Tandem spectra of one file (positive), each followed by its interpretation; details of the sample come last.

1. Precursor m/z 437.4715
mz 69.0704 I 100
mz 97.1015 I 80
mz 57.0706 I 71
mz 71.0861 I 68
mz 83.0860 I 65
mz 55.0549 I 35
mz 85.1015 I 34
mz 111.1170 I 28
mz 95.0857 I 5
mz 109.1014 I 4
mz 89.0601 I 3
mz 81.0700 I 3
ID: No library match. No confident formula. Low-mass fragments fit 111.1170 C8H15+, 97.1015 C7H13+, 85.1015 C6H13+, 83.0860 C6H11+, 71.0861 C5H11+, 69.0704 C5H9+. RT 10.0 min.

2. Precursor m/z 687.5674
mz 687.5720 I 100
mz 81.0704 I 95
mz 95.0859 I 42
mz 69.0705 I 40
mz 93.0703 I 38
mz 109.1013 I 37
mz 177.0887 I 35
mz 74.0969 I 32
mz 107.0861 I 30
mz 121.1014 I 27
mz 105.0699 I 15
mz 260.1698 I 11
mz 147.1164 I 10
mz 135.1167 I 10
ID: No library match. No confident formula. Low-mass fragments fit 109.1013 C8H13+, 107.0861 C8H11+, 105.0699 C8H9+, 95.0859 C7H11+, 93.0703 C7H9+, 81.0704 C6H9+, 74.0969 C4H12N+, 69.0705 C5H9+. RT 10.1 min.

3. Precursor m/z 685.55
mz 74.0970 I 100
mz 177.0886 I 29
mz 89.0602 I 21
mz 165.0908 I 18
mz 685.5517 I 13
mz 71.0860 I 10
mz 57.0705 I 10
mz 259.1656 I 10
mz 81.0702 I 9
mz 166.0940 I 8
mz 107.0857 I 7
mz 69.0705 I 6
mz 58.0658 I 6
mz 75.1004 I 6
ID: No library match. No confident formula. Low-mass fragments fit 107.0857 C8H11+, 89.0602 C4H9O2+, 81.0702 C6H9+, 74.0970 C4H12N+, 71.0860 C5H11+, 69.0705 C5H9+. Commonly read as 89.0602 (polyethylene glycol unit), though other structures fit. RT 10.1 min.

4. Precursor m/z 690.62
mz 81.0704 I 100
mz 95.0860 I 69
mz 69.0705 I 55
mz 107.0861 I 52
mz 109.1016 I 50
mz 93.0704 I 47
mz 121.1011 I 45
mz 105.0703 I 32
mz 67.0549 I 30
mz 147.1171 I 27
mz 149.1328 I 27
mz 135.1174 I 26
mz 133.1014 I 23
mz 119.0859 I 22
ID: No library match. No confident formula. Low-mass fragments fit 149.1328 C11H17+, 147.1171 C11H15+, 119.0859 C9H11+, 109.1016 C8H13+, 107.0861 C8H11+, 105.0703 C8H9+, 95.0860 C7H11+, 93.0704 C7H9+, 81.0704 C6H9+, 69.0705 C5H9+. RT 10.2 min.

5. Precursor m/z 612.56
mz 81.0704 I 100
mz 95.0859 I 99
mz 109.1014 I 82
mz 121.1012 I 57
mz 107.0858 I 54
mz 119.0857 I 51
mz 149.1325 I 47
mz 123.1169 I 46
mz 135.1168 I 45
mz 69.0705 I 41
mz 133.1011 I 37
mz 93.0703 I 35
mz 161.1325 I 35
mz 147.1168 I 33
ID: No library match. No confident formula. Low-mass fragments fit 161.1325 C12H17+, 149.1325 C11H17+, 147.1168 C11H15+, 123.1169 C9H15+, 119.0857 C9H11+, 109.1014 C8H13+, 107.0858 C8H11+, 95.0859 C7H11+, 93.0703 C7H9+, 81.0704 C6H9+, 69.0705 C5H9+. RT 10.2 min.

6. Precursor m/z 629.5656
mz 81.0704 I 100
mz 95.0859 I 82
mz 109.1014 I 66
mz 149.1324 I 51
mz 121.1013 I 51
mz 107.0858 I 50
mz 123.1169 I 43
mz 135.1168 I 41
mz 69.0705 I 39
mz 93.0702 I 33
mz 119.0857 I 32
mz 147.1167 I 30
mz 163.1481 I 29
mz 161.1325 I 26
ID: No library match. No confident formula. Low-mass fragments fit 163.1481 C12H19+, 161.1325 C12H17+, 149.1324 C11H17+, 147.1167 C11H15+, 123.1169 C9H15+, 119.0857 C9H11+, 109.1014 C8H13+, 107.0858 C8H11+, 95.0859 C7H11+, 93.0702 C7H9+, 81.0704 C6H9+. RT 10.4 min.

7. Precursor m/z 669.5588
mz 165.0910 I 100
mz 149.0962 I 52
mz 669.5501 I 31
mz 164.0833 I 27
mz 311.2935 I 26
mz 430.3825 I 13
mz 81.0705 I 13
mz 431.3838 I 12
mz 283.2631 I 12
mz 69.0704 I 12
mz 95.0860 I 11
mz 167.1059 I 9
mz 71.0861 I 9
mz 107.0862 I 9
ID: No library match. No confident formula. Low-mass fragments fit 149.0962 C10H13O+, 107.0862 C8H11+, 95.0860 C7H11+, 81.0705 C6H9+, 71.0861 C5H11+, 69.0704 C5H9+. RT 10.4 min.

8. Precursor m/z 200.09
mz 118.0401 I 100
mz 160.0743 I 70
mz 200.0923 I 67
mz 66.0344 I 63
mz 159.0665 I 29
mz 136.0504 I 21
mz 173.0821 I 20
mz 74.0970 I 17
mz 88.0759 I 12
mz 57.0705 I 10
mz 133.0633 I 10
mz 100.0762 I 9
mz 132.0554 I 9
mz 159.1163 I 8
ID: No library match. No confident formula. Low-mass fragments fit 132.0554 C7H6N3+, 118.0401 C6H4N3+, 100.0762 C5H10NO+, 88.0759 C4H10NO+, 74.0970 C4H12N+. RT 10.5 min.

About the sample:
Species: Euphorbiaceae
Acquired on: Q-Exactive Plus
Preparation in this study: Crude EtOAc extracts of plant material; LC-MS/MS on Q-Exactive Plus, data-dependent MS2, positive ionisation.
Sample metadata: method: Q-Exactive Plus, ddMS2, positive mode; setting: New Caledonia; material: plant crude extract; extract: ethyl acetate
Title: New Caledonian Euphorbiaceae part2
Accession: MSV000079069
